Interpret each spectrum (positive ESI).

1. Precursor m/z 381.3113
(210.1853 100%) "C13H24NO+"
(329.2475 62%)
(346.2735 31%) "C22H36NO2+"
(227.2115 18%) "C13H27N2O+"
(182.1543 18%) "C11H20NO+"
(364.2844 17%) "C22H38NO3+"
(328.2630 16%) "C22H34NO+"
(95.0856 14%) "C7H11+"
(311.2361 14%)
(347.2585 14%)
(109.1013 12%) "C8H13+"
(121.1012 11%) "C9H13+"
(145.1011 10%) "C11H13+"
(119.0854 9%) "C9H11+"
(107.0856 9%) "C8H11+"
(93.0700 9%) "C7H9+"
(81.0700 8%) "C6H9+"
(135.1167 8%) "C10H15+"
(131.0855 7%) "C10H11+"
(147.1169 7%) "C11H15+"
(366.1638 6%)
(133.1018 6%) "C10H13+"
(199.1806 6%) "C11H23N2O+"
(159.1169 6%) "C12H15+"
(173.1335 5%) "C13H17+"
(249.1852 5%) "C16H25O2+"
(363.3036 5%)
(196.1701 5%) "C12H22NO+"
ID: Best ion formula, uncertain: C22H41N2O3+. This spectrum alone may not be enough to confirm it. (p = 0.71). Elutes at 9.2 min.

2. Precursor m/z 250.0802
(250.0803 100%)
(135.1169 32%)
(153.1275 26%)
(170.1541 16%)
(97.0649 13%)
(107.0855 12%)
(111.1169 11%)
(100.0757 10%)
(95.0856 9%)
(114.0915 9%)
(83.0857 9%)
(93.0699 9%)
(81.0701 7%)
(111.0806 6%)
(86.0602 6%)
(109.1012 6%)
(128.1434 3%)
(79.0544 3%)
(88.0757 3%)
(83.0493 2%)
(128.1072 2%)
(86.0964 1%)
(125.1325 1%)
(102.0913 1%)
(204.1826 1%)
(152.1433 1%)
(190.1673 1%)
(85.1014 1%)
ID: Fragments with one fitting formula: 114.0915 C6H12NO+, 100.0757 C5H10NO+, 97.0649 C6H9O+, 88.0757 C4H10NO+, 86.0602 C4H8NO+, 83.0493 C5H7O+. Elutes at 8.9 min.

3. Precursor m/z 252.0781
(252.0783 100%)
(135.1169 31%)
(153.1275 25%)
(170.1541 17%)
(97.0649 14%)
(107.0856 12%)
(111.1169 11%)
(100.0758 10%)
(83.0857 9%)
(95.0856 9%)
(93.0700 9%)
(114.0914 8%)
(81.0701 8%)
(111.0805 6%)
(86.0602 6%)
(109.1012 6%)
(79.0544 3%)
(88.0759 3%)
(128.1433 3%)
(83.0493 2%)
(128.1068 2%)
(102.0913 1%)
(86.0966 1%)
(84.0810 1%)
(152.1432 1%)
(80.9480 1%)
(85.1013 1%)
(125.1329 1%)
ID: Fragments with one fitting formula: 135.1169 C10H15+, 114.0914 C6H12NO+, 111.0805 C7H11O+, 109.1012 C8H13+, 107.0856 C8H11+, 100.0758 C5H10NO+, 97.0649 C6H9O+, 95.0856 C7H11+, 93.0700 C7H9+, 88.0759 C4H10NO+, 86.0602 C4H8NO+, 83.0857 C6H11+, 83.0493 C5H7O+, 81.0701 C6H9+, 79.0544 C6H7+. Elutes at 8.9 min.

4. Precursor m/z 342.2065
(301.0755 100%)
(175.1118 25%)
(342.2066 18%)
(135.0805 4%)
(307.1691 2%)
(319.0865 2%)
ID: Ion formula C21H28NO3+; adduct and structure open. This scan alone may not settle the call. Some main peaks are unassigned, so the spectrum may be mixed. Elutes at 8.4 min.

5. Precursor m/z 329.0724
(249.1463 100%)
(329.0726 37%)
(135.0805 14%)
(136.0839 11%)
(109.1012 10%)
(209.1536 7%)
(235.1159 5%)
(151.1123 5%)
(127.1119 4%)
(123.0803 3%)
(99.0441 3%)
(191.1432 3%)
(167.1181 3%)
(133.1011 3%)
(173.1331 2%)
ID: Fragments with one fitting formula: 109.1012 C8H13+. Elutes at 8.2 min.

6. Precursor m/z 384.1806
(135.0805 100%) "C9H11O+"
(156.1022 20%) "C8H14NO2+"
(107.0492 9%) "C7H7O+"
(290.1380 7%) "C16H20NO4+"
(366.2065 7%)
(102.0663 4%)
(112.0757 3%)
(173.0957 3%)
(156.0661 3%)
(194.1153 2%)
(86.0601 2%)
ID: Likely formula C22H25NO5 ([M+H]+, ion C22H26NO5+). (p = 0.75). Elutes at 8.8 min.

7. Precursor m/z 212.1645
(88.9527 100%)
(212.1642 81%) "C12H22NO2+ (precursor)"
(166.1592 58%) "C11H20N+"
(147.9897 51%)
(149.1326 45%) "C11H17+"
(83.0857 32%) "C6H11+"
(106.9631 27%)
(81.0701 19%) "C6H9+"
(93.0700 19%) "C7H9+"
(97.1012 17%) "C7H13+"
(107.0854 16%) "C8H11+"
(167.1428 16%) "C11H19O+"
(129.9795 15%)
(124.9737 14%)
(109.1013 10%) "C8H13+"
(95.0856 10%) "C7H11+"
(111.0806 9%) "C7H11O+"
(121.1013 9%) "C9H13+"
(184.1698 8%) "C11H22NO+"
(166.0005 7%)
(100.0759 6%) "C5H10NO+"
(159.1173 6%) "C12H15+"
(114.0911 6%) "C6H12NO+"
(135.1167 6%) "C10H15+"
(79.0545 5%) "C6H7+"
(97.0647 5%) "C6H9O+"
(124.1120 4%) "C8H14N+"
(171.0055 4%)
ID: Ion formula C12H22NO2+; adduct and structure open. (p = 1.00). Elutes at 8.3 min.
Structure candidates, most likely first: azacyclotridecane-2,13-dione, O=C1CCCCCCCCCCC(=O)N1 as [M+H]+ (0.16) | 12-amino-12-oxododecanoic acid, NC(=O)CCCCCCCCCCC(=O)O as [M+H-H2O]+ (in silico) (0.09) | not listed (0.75)

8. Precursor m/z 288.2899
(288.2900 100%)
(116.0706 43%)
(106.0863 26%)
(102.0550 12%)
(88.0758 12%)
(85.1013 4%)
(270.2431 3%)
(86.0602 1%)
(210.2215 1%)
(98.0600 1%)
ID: Ion formula C17H38NO2+; adduct and structure open. Elutes at 9.3 min.

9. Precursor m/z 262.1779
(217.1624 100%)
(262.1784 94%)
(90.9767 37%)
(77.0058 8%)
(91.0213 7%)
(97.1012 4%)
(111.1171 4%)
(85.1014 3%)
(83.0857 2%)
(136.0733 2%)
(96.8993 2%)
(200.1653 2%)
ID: Ion formula C14H25NNaO2+; adduct and structure open. This ion alone may not settle the call. Some main peaks are unassigned, so the spectrum may be mixed. Elutes at 8.6 min.

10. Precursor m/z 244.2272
(244.2274 100%) "C14H30NO2+ (precursor)"
(198.2217 35%) "C13H28N+"
(76.0396 13%) "C2H6NO2+"
(190.1672 4%)
(85.1013 4%) "C6H13+"
(83.0857 3%) "C6H11+"
(226.1806 3%)
(81.0702 2%) "C6H9+"
(95.0854 2%) "C7H11+"
(120.8785 2%)
(148.1203 2%)
(197.9256 2%)
(105.0701 2%) "C8H9+"
(120.0890 2%)
(226.2533 2%)
(208.1779 2%)
(156.1709 2%)
(119.1450 1%)
(97.1010 1%) "C7H13+"
(223.1621 1%)
(216.9582 1%)
ID: Tentatively 2-(dodecylamino)acetic acid, CCCCCCCCCCCCNCC(=O)O or a related isomer (C14H29NO2, [M+H]+). Class: Carboxylic acids and derivatives. (p = 0.60). Elutes at 8.9 min.
Structure candidates for C14H29NO2 [M+H]+, most likely first: 2-(dodecylamino)acetic acid, CCCCCCCCCCCCNCC(=O)O (0.60) | not listed (0.40)

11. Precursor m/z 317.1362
(317.1358 100%) "C16H22NaO5+ (precursor)"
(276.1933 18%)
(281.2672 10%)
(95.0855 7%) "C7H11+"
(271.2058 7%)
(81.0701 5%) "C6H9+"
(119.0854 5%) "C9H11+"
(109.1011 4%) "C8H13+"
(107.0856 4%) "C8H11+"
(111.0442 4%) "C6H7O2+"
(139.1122 4%) "C9H15O+"
(129.0543 4%) "C6H9O3+"
(133.1003 4%)
(159.1172 4%) "C12H15+"
(261.0756 3%)
(97.1013 3%) "C7H13+"
(105.0700 3%) "C8H9+"
(121.1013 3%) "C9H13+"
(253.1962 3%)
(147.0801 3%) "C10H11O+"
(314.7972 3%)
(173.1326 3%) "C13H17+"
(131.0863 3%) "C10H11+"
(123.9815 3%)
ID: Likely formula C16H22O5 ([M+Na]+, ion C16H22NaO5+). This scan alone may not settle the call. (p = 0.87). Elutes at 9.3 min.

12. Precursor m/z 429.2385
(135.0806 100%) "C9H11O+"
(290.1392 17%) "C16H20NO4+"
(349.2476 10%)
(133.0651 7%) "C9H9O+"
(358.2712 7%)
(107.0495 6%) "C7H7O+"
(356.2674 6%)
(173.0970 5%) "C12H13O+"
(420.0043 5%)
(168.9771 4%)
ID: Best ion formula, uncertain: C24H33N2O5+. (p = 0.74). Elutes at 8.7 min.

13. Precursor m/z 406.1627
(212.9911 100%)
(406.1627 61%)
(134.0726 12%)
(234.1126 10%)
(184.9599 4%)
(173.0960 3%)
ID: Best ion formula, uncertain: C22H25NNaO5+. This ion alone may not settle the call. Some main peaks are unassigned, so the spectrum may be mixed. Elutes at 9.0 min.

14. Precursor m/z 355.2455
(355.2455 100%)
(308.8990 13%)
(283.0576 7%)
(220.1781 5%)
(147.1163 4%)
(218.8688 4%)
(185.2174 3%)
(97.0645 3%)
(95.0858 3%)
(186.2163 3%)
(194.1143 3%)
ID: Ion formula C18H36NaO5+; adduct and structure open. This ion alone may not settle the call. Elutes at 9.0 min.

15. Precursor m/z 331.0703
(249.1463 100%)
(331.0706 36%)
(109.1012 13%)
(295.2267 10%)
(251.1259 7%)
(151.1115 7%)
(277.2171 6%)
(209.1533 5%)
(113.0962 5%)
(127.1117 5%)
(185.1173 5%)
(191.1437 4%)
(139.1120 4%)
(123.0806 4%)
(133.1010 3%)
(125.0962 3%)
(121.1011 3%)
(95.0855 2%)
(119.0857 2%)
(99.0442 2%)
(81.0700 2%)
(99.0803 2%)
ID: Fragments with one fitting formula: 151.1115 C10H15O+, 127.1117 C8H15O+, 113.0962 C7H13O+, 109.1012 C8H13+. Elutes at 8.2 min.

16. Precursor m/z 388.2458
(243.0994 100%) "C8H20O6P+"
(343.1884 72%) "C14H32O7P+"
(143.0105 41%) "C2H8O5P+"
(101.0962 27%) "C6H13O+"
(98.9843 27%) "H4O4P+"
(83.0857 20%) "C6H11+"
(199.0731 17%) "C6H16O5P+"
(135.0805 16%) "C9H11O+"
(125.0000 14%) "C2H6O4P+"
(234.1122 7%)
(89.0598 7%) "C4H9O2+"
(299.1615 6%) "C12H28O6P+"
(187.0369 6%) "C4H12O6P+"
(136.0841 4%)
(169.0259 3%)
(235.1164 3%)
(145.1227 2%)
(225.0894 2%)
ID: Likely formula C16H35O7P ([M+NH4]+, ion C16H39NO7P+). Class: Organic phosphoric acids and derivatives. (p = 0.84). Elutes at 8.2 min.
Structure candidates for C16H35O7P [M+NH4]+, most likely first: CCCCOCCOP(=O)(OCCOCC)OCCOCCCC (in silico) (0.10) | not listed (0.90)

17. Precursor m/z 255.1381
(255.1380 100%) "C17H19O2+ (precursor)"
(195.1379 12%)
(131.0492 11%) "C9H7O+"
(219.1171 11%) "C17H15+"
(131.0856 6%) "C10H11+"
(240.1144 5%) "C16H16O2+•"
(103.0542 5%) "C8H7+"
(109.1012 4%) "C8H13+"
(209.1328 4%) "C16H17+"
(95.0856 4%) "C7H11+"
(194.1091 3%) "C15H14+•"
(159.0803 3%) "C11H11O+"
(237.1851 3%)
(237.1278 3%) "C17H17O+"
(137.0964 3%) "C9H13O+"
(222.1037 3%) "C16H14O+•"
(81.0700 3%) "C6H9+"
(121.1012 3%) "C9H13+"
(179.0854 2%) "C14H11+"
(139.0757 2%) "C8H11O2+"
(209.2087 2%)
(107.0856 2%) "C8H11+"
(204.0939 2%) "C16H12+•"
(181.1002 2%)
(91.0543 2%) "C7H7+"
(83.0857 2%) "C6H11+"
(149.1326 2%)
(167.0854 2%) "C13H11+"
ID: Ion formula C17H19O2+; adduct and structure open. (p = 1.00). Elutes at 8.9 min.

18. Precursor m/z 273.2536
(228.1961 100%) "C13H26NO2+"
(175.1482 53%)
(193.1587 37%)
(95.0856 32%) "C7H11+"
(109.1013 23%) "C8H13+"
(211.1695 20%)
(83.0857 18%) "C6H11+"
(81.0701 14%) "C6H9+"
(97.1013 13%) "C7H13+"
(133.1012 10%) "C10H13+"
(147.1174 7%) "C11H15+"
(119.0855 7%) "C9H11+"
(151.1482 7%)
(229.1800 7%)
(93.0698 7%) "C7H9+"
(135.1171 5%) "C10H15+"
(208.9559 5%)
(97.0650 5%) "C6H9O+"
(121.1013 5%) "C9H13+"
(111.0807 5%) "C7H11O+"
(107.0855 5%) "C8H11+"
(137.0965 5%) "C9H13O+"
(149.1327 5%) "C11H17+"
(123.0805 4%) "C8H11O+"
(129.0910 4%)
(105.0700 4%)
(85.0648 3%)
(212.0555 3%)
ID: Best ion formula, uncertain: C15H33N2O2+. This ion alone may not settle the call. (p = 0.61). Elutes at 8.2 min.

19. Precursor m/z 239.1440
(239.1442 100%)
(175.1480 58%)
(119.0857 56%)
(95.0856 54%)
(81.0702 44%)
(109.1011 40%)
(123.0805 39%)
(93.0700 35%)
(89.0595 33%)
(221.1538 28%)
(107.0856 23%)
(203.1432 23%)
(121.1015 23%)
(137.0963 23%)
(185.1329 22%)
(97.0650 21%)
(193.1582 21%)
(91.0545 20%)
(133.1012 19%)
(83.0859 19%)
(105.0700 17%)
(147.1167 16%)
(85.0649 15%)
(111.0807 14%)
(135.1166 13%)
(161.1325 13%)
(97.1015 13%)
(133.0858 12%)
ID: Ion formula C12H24NaOS+; adduct and structure open. This ion alone may not settle the call. Elutes at 8.6 min.

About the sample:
Mass spectrometer: Q Exactive
Study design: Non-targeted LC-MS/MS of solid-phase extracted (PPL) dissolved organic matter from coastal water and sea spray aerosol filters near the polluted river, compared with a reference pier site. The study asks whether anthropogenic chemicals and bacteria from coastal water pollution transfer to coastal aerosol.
Run details: run type: blank
Data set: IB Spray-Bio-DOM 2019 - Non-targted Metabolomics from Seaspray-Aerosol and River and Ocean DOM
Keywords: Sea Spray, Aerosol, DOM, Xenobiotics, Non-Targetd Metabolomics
